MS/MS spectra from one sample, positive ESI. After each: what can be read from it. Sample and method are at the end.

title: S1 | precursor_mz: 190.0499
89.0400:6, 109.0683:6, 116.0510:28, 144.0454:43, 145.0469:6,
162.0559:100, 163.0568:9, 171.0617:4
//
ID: Tentatively Kynurenic acid, O=C(O)c1cc(=O)c2ccccc2[nH]1 or a related isomer (C10H7NO3, [M+H]+). Class: Quinolines and derivatives. Retention 1.6 min.
Chance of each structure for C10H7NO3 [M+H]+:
Kynurenic acid, O=C(O)c1cc(=O)c2ccccc2[nH]1 (0.39)
8-hydroxy-2-quinolinecarboxylic acid, O=C(O)c1ccc2cccc(O)c2n1 (0.05)
none of these (0.56)
Fragment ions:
89.0400 = C7H5+
116.0510 = C8H6N+
144.0454 = C9H6NO+
162.0559 = C9H8NO2+

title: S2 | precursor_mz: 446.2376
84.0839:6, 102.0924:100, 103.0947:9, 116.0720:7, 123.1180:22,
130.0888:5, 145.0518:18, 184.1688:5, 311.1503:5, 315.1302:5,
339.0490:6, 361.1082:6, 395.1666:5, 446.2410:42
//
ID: Low-mass fragments fit 123.1180 C9H15+, 116.0720 C5H10NO2+. Retention 3.0 min.

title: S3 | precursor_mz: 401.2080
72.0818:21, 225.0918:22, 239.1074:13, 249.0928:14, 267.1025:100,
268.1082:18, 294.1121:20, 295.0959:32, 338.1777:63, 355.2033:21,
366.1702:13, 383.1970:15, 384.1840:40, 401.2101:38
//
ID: Tentative composition C22H29N2O5+. Retention 3.2 min.
Fragment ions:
72.0818 = C4H10N+
225.0918 = C15H13O2+
239.1074 = C16H15O2+
267.1025 = C17H15O3+
338.1777 = C21H24NO3+
355.2033 = C21H27N2O3+
366.1702 = C22H24NO4+
383.1970 = C22H27N2O4+
384.1840 = C22H26NO5+

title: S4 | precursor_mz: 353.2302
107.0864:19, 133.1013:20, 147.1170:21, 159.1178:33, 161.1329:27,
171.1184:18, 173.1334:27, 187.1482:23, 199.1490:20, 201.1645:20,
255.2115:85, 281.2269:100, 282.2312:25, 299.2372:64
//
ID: Low-mass fragments fit 173.1334 C13H17+, 171.1184 C13H15+, 159.1178 C12H15+, 107.0864 C8H11+. Retention 4.4 min.

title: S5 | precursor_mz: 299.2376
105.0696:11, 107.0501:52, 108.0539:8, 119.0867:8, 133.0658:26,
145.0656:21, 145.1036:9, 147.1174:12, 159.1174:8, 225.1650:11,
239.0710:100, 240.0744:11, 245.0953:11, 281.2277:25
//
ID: Tentative composition C21H31O+. Retention 4.5 min.
Fragment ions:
105.0696 = C8H9+
107.0501 = C7H7O+
119.0867 = C9H11+
133.0658 = C9H9O+
145.0656 = C10H9O+
147.1174 = C11H15+
159.1174 = C12H15+
225.1650 = C17H21+
281.2277 = C21H29+

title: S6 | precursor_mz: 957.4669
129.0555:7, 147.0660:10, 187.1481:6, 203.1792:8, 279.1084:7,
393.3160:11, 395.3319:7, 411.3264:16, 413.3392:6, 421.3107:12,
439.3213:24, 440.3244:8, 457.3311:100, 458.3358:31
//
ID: Tentatively CC1OC(OC2C(OC(=O)C34CCC(C)(C)CC3C3=CCC5C6(C)CC(O)C(OC7OC(C(=O)O)C(O)C(O)C7O)C(C)(C(=O)O)C6CCC5(C)C3(C)CC4)OCC(O)C2O)C(O)C(O)C1O or a related isomer (C47H72O20, [M+H]+). Class: Prenol lipids. Retention 4.6 min.
Chance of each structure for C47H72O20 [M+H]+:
CC1OC(OC2C(OC(=O)C34CCC(C)(C)CC3C3=CCC5C6(C)CC(O)C(OC7OC(C(=O)O)C(O)C(O)C7O)C(C)(C(=O)O)C6CCC5(C)C3(C)CC4)OCC(O)C2O)C(O)C(O)C1O (0.41)
Celosin H, CC1(C)CCC2(C(=O)OC3OC(CO)C(O)C(O)C3O)CCC3(C)C(=CCC4C5(C)CC(O)C(OC6OC(C(=O)O)C(O)C(OC7OCC(O)C(O)C7O)C6O)C(C)(C=O)C5CCC43C)C2C1 (0.03)
CC1OC(OC(=O)C23CCC(C)(C)CC2C2=CCC4C5(C)CC(O)C(OC6OC(C(=O)O)C(O)C(O)C6O)C(C)(C(=O)O)C5CCC4(C)C2(C)CC3)C(OC2OCC(O)C(O)C2O)C(O)C1O (in silico) (0.03)
none of these (0.53)
Fragment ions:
129.0555 = C6H9O3+
147.0660 = C6H11O4+
187.1481 = C14H19+
203.1792 = C15H23+
279.1084 = C11H19O8+
393.3160 = C28H41O+
395.3319 = C28H43O+
411.3264 = C28H43O2+
421.3107 = C29H41O2+
439.3213 = C29H43O3+
457.3311 = C29H45O4+

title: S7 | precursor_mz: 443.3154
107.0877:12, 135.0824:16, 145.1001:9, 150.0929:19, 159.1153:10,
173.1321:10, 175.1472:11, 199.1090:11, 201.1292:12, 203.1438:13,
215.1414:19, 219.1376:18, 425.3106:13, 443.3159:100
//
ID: Low-mass fragments fit 150.0929 C9H12NO+, 135.0824 C9H11O+. Retention 5.2 min.

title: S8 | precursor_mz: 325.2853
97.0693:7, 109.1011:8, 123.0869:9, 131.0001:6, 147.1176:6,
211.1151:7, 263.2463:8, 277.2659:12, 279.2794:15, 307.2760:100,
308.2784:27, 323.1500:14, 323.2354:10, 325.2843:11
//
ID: Ion C19H37N2O2+, likely [M+H]+ of C19H36N2O2; structure open. Retention 5.6 min.
Fragment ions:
109.1011 = C8H13+
147.1176 = C11H15+
277.2659 = C18H33N2+
279.2794 = C18H35N2+
307.2760 = C19H35N2O+
325.2843 = precursor

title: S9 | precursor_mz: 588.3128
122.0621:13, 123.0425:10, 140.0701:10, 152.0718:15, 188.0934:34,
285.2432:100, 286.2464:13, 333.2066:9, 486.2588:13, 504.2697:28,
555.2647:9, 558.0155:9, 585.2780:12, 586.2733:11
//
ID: Tentative composition C25H51NO12P+. Retention 5.7 min.
Fragment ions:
152.0718 = C8H10NO2+
188.0934 = C8H14NO4+
285.2432 = C17H33O3+

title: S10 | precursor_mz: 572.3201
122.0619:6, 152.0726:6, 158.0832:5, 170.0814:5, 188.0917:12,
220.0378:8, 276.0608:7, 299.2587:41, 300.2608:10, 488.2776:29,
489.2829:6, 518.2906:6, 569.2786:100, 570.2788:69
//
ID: Low-mass fragments fit 152.0726 C8H10NO2+, 122.0619 C7H8NO+. Retention 5.9 min.

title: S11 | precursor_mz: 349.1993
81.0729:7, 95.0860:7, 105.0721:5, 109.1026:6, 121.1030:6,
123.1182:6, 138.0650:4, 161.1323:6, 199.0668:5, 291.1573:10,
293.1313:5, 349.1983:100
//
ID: Tentative composition C18H30NaO5+. Retention 6.0 min.
Fragment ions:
95.0860 = C7H11+
109.1026 = C8H13+
121.1030 = C9H13+
123.1182 = C9H15+
291.1573 = C15H24NaO4+
349.1983 = precursor

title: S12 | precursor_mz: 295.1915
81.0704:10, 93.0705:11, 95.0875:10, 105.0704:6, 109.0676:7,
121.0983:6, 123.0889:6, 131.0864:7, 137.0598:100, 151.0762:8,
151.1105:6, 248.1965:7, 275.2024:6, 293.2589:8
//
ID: Ion C17H27O4+, likely [M+H]+ of C17H26O4; structure open. Retention 6.0 min.
Fragment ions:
81.0704 = C6H9+
93.0705 = C7H9+
105.0704 = C8H9+
131.0864 = C10H11+
137.0598 = C8H9O2+
151.0762 = C9H11O2+

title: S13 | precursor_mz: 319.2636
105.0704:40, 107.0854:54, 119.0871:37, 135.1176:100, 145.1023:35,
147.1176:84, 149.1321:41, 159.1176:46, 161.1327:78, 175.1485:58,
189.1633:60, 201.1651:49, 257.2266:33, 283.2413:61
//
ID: Tentatively 3alpha-hydroxy-5alpha-pregnan-20-one, CC(=O)C1CCC2C3CCC4CC(O)CCC4(C)C3CCC12C or a related isomer (C21H34O2, [M+H]+). Class: Steroids and steroid derivatives. Retention 6.4 min.
Chance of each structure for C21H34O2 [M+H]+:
3alpha-hydroxy-5alpha-pregnan-20-one, CC(=O)C1CCC2C3CCC4CC(O)CCC4(C)C3CCC12C (0.32)
CC(=O)C1CCC2C3CCC4CC(C)(O)CCC4C3CCC12C (0.06)
CC(=O)C1CCC2C3CCC4(C)CC(O)CCC4C3CCC12C (0.04)
CC=C1CCC2C3CCC4CC(O)CCC4(C)C3C(O)CC12C (0.03)
none of these (0.55)
Fragment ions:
105.0704 = C8H9+
107.0854 = C8H11+
119.0871 = C9H11+
135.1176 = C10H15+
145.1023 = C11H13+
147.1176 = C11H15+
149.1321 = C11H17+
159.1176 = C12H15+
161.1327 = C12H17+
175.1485 = C13H19+
201.1651 = C15H21+
257.2266 = C19H29+

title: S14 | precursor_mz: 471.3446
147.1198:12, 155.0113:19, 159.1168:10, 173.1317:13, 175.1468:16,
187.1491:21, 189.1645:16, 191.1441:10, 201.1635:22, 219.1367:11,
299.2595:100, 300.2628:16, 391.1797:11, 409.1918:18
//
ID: Tentative composition C30H47O4+. Class: Prenol lipids. Retention 6.4 min.
Fragment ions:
159.1168 = C12H15+
187.1491 = C14H19+
189.1645 = C14H21+
191.1441 = C13H19O+
201.1635 = C15H21+
299.2595 = C18H35O3+

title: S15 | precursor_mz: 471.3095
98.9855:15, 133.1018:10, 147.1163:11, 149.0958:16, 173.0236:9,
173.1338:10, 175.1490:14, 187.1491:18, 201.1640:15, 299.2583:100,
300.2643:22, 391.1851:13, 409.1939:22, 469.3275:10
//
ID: Low-mass fragments fit 173.1338 C13H17+, 133.1018 C10H13+. Retention 6.4 min.

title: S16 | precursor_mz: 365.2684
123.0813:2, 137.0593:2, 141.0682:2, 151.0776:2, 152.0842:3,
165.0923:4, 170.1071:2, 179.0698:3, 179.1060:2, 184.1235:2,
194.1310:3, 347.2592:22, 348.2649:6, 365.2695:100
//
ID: Ion C22H37O4+, likely [M+H]+ of C22H36O4; structure open. A better scan would help confirm this. Retention 6.6 min.
Fragment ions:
123.0813 = C8H11O+
137.0593 = C8H9O2+
165.0923 = C10H13O2+
347.2592 = C22H35O3+
365.2695 = precursor

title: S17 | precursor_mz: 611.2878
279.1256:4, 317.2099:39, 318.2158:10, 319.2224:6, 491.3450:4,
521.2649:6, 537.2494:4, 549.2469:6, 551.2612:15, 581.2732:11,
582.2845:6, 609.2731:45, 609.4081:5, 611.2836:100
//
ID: Unknown. Retention 6.7 min.

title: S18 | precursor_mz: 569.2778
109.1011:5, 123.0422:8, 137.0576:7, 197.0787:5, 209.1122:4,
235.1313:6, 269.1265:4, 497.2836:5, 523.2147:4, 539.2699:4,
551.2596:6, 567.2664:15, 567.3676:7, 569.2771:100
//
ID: Losses from the precursor: CH2O to 539.2699. Retention 6.8 min.

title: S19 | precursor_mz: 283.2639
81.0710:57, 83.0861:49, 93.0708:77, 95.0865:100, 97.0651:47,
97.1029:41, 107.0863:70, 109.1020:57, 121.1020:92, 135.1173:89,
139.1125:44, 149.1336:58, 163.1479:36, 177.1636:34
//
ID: Ion C18H35O2+, likely [M+H]+ of C18H34O2; structure open. Class: Fatty Acyls. Retention 7.0 min.
Fragment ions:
81.0710 = C6H9+
83.0861 = C6H11+
93.0708 = C7H9+
95.0865 = C7H11+
97.0651 = C6H9O+
97.1029 = C7H13+
107.0863 = C8H11+
109.1020 = C8H13+
121.1020 = C9H13+
135.1173 = C10H15+
139.1125 = C9H15O+
149.1336 = C11H17+

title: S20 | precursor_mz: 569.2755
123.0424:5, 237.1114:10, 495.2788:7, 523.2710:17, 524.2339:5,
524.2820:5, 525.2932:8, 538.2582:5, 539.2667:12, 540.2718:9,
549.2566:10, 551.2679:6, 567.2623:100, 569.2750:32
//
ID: Tentative composition C33H37N4O5+. Retention 7.8 min.

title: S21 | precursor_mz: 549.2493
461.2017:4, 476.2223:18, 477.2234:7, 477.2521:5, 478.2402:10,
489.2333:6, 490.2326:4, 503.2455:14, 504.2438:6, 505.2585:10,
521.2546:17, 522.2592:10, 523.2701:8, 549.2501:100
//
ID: Losses from the precursor: CO to 521.2546, CO2 to 505.2585, CH2O2 to 503.2455. Retention 8.3 min.

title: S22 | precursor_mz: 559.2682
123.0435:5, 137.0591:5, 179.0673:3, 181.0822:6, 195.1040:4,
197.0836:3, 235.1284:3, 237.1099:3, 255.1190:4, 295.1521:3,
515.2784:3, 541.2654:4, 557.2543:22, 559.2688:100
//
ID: Tentative composition C33H36N4NaO3+. A better scan would help confirm this. Retention 8.4 min.
Fragment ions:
195.1040 = C11H15O3+
197.0836 = C11H9N4+
255.1190 = C20H15+
295.1521 = C23H19+
515.2784 = C32H36N4NaO+
559.2688 = precursor

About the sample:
Sample origin: Diceros bicornis
MS platform: maXis
Preparation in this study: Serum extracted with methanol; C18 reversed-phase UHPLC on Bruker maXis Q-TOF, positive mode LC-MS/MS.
Material: serum
Extract: methanol
Data set: SD Zoo - Rhino serum - 2020
Keywords: Rhino, serum metabolome
Repository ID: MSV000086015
